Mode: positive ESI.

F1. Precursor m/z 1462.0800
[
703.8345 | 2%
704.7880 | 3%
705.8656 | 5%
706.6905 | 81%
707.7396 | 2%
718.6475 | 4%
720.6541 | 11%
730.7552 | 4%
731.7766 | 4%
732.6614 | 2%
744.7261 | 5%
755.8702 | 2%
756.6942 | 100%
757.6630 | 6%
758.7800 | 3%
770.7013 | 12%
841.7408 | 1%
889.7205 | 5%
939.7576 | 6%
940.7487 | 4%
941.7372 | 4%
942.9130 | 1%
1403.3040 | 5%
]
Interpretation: Tentative composition C78H156N2NaO16P2+. This ion alone may not settle the call. Much of the strong signal is not assigned to this ion. RT = 3174 s

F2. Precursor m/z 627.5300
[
91.0541 | 14% (C7H7+)
93.0697 | 8% (C7H9+)
95.0854 | 24% (C7H11+)
97.0646 | 2%
97.1010 | 9% (C7H13+)
105.0697 | 12% (C8H9+)
107.0853 | 7% (C8H11+)
109.1010 | 14% (C8H13+)
111.1165 | 5% (C8H15+)
117.0695 | 5% (C9H9+)
119.0853 | 18% (C9H11+)
121.1008 | 8% (C9H13+)
123.0800 | 3%
123.1165 | 9% (C9H15+)
131.0851 | 6% (C10H11+)
133.1007 | 13% (C10H13+)
135.1164 | 5% (C10H15+)
137.1320 | 5% (C10H17+)
143.0852 | 2%
145.1008 | 3%
147.1164 | 7% (C11H15+)
151.1472 | 3%
157.1006 | 4%
161.1320 | 4% (C12H17+)
163.1478 | 3%
171.1162 | 4% (C13H15+)
175.1470 | 4%
185.1324 | 3%
189.1632 | 2%
203.1787 | 19% (C15H23+)
267.2674 | 6% (C18H35O+)
269.2254 | 7% (C20H29+)
285.2782 | 2%
341.3039 | 100% (C21H41O3+)
395.3145 | 9% (C24H43O4+)
627.5324 | 81% (precursor)
]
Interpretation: Tentative composition C41H71O4+. RT = 3178 s

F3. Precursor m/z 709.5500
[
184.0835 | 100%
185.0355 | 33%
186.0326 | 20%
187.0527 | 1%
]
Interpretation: A weak lead: PC 29:0, C37H74NO8P, [M+NH4]+. This scan alone may not settle the call. Estimated probability 0.65. RT = 3179 s

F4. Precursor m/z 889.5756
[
267.1077 | 1%
271.2846 | 2%
299.0569 | 2%
345.4263 | 4%
505.5384 | 2%
583.4399 | 5% (C30H63O10+)
603.4563 | 1%
604.6604 | 1%
605.4391 | 6% (C36H61O7+)
622.5706 | 3%
623.5950 | 5% (C40H79O4+)
627.6447 | 2%
628.8300 | 5%
629.6567 | 100%
630.5938 | 2%
633.6721 | 1%
634.7695 | 3%
647.8673 | 1%
704.6948 | 1%
706.6361 | 17%
720.6385 | 1%
744.8817 | 2%
757.7299 | 6%
758.7118 | 14%
759.6355 | 1%
804.6403 | 5%
809.3275 | 1%
817.8217 | 1%
830.7556 | 1%
831.8103 | 4%
854.8577 | 1%
857.6821 | 37%
871.1465 | 3%
871.7771 | 20%
872.8953 | 1%
]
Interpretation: Likely the lipid PI 38:3 (C47H85O13P, [M+H]+). This scan alone may not settle the call. Estimated probability 0.82. RT = 3181 s

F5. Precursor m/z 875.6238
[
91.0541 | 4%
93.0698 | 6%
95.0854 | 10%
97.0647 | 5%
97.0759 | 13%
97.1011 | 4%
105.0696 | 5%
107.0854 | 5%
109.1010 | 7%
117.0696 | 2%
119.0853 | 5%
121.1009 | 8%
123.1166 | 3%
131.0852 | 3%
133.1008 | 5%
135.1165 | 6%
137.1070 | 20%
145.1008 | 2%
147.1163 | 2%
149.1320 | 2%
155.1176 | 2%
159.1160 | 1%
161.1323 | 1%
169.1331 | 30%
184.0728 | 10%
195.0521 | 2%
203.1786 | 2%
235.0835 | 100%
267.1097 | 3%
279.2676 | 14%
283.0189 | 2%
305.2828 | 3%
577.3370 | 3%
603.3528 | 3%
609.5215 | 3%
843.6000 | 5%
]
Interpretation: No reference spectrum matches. Formula: undetermined. Fragments with one fitting formula: 137.1070 C8H13N2+, 135.1165 C10H15+, 121.1009 C9H13+, 119.0853 C9H11+, 109.1010 C8H13+, 107.0854 C8H11+, 97.0759 C5H9N2+, 95.0854 C7H11+, 93.0698 C7H9+. RT = 3182 s

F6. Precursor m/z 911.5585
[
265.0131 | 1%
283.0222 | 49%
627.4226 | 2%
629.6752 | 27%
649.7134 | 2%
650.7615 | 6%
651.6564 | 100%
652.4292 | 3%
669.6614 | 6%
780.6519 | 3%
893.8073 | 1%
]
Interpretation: Tentative composition C47H85NaO13P+. This scan alone may not settle the call. Much of the strong signal is not assigned to this ion. RT = 3183 s

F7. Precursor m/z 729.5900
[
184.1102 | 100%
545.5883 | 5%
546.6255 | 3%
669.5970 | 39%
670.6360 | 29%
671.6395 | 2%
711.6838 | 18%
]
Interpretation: Likely the lipid SM 36:2;O2 (C41H81N2O6P, [M+H]+). Estimated probability 0.74. RT = 3186 s

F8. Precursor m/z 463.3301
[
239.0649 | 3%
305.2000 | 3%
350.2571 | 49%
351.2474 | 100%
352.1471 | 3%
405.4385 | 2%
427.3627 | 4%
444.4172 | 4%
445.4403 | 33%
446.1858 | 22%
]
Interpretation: Composition C30H43N2O2+; not identified further. This scan alone may not settle the call. RT = 3193 s

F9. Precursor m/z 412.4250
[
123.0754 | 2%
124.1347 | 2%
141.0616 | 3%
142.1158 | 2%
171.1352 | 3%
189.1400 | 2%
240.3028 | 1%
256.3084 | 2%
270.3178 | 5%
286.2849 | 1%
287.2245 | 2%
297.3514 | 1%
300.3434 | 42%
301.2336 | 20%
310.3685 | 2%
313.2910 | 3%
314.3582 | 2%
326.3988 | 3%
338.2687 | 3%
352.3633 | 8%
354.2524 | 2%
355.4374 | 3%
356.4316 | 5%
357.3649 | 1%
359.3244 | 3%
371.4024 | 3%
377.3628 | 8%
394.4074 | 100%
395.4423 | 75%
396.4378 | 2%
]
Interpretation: Tentative composition C25H54N3O+. This scan alone may not settle the call. Much of the strong signal is not assigned to this ion. RT = 3194 s

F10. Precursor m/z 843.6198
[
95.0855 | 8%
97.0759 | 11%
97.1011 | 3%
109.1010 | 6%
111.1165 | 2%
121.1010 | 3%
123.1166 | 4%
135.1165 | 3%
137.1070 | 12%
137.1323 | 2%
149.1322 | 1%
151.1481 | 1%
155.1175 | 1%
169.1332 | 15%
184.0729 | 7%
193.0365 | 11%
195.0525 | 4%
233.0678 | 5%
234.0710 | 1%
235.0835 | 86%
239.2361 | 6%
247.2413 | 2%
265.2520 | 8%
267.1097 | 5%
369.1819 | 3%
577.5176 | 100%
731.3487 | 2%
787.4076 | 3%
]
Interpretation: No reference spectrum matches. Formula: undetermined. Fragments with one fitting formula: 137.1070 C8H13N2+, 109.1010 C8H13+, 97.0759 C5H9N2+, 95.0855 C7H11+. RT = 3199 s

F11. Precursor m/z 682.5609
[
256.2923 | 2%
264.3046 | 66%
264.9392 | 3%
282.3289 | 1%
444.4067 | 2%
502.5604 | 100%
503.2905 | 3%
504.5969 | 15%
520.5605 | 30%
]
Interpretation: Composition C40H76NO7+; not identified further. This scan alone may not settle the call. RT = 3225 s

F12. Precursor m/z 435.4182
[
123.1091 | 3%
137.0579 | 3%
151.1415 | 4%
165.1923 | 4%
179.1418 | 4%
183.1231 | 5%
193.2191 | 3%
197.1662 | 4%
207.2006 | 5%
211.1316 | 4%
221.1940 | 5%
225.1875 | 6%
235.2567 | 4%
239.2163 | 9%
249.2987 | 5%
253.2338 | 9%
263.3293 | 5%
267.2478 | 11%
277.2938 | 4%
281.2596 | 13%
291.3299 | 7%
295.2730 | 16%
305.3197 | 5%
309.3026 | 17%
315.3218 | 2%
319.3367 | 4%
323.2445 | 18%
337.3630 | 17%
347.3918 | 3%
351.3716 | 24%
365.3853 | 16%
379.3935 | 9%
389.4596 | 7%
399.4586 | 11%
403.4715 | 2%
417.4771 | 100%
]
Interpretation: Composition C29H55O2+; not identified further. This scan alone may not settle the call. Much of the strong signal is not assigned to this ion. RT = 3233 s

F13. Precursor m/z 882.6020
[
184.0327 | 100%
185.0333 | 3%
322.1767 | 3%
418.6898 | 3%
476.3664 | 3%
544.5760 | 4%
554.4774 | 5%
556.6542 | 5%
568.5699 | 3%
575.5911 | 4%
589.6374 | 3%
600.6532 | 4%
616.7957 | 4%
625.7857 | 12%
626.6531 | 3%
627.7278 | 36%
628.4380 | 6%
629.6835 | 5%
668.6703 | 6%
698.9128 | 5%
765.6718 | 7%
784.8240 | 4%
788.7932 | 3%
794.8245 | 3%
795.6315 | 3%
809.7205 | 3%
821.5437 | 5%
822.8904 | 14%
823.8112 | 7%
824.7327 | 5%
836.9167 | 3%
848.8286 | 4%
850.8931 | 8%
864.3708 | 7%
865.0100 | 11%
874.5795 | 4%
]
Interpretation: Tentative composition C52H85NO8P+. This scan alone may not settle the call. RT = 3251 s

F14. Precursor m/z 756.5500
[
184.0147 | 77% (C7H7NO3P+)
571.6303 | 3%
572.5836 | 14%
573.5691 | 8%
695.7036 | 11%
696.5940 | 100%
697.5527 | 64% (C41H78O6P+ (CHNO2 lost))
]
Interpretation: Tentative composition C42H79NO8P+. Likely class: Glycerophospholipids. This scan alone may not settle the call. Estimated probability 0.75. RT = 3254 s

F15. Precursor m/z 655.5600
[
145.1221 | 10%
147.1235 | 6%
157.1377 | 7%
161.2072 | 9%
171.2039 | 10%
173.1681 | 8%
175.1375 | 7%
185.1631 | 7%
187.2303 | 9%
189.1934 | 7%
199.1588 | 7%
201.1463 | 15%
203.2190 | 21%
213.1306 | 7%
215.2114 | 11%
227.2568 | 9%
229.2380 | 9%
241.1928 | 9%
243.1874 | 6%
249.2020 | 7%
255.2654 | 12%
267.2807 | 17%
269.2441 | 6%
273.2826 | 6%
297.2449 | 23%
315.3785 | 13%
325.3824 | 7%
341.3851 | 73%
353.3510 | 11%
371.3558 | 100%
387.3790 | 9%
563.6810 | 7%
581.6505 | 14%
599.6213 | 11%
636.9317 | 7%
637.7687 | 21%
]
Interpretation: Composition C43H75O4+; not identified further. This scan alone may not settle the call. RT = 3256 s

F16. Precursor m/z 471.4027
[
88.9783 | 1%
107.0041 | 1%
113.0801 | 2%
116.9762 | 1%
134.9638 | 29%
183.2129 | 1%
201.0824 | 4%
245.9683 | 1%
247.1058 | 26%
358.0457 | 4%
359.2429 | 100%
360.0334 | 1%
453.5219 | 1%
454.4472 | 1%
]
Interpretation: Composition C28H55O5+; not identified further. This scan alone may not settle the call. Much of the strong signal is not assigned to this ion. RT = 3267 s

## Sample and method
Organism or sample type: Homo sapiens
Mass spectrometer: LTQ Orbitrap Velos
Study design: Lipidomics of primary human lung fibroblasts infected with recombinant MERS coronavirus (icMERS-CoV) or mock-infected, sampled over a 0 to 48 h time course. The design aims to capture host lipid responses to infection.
Material: primary lung fibroblasts
Time: 48 h
Treatment: icMERS-CoV infection
Method: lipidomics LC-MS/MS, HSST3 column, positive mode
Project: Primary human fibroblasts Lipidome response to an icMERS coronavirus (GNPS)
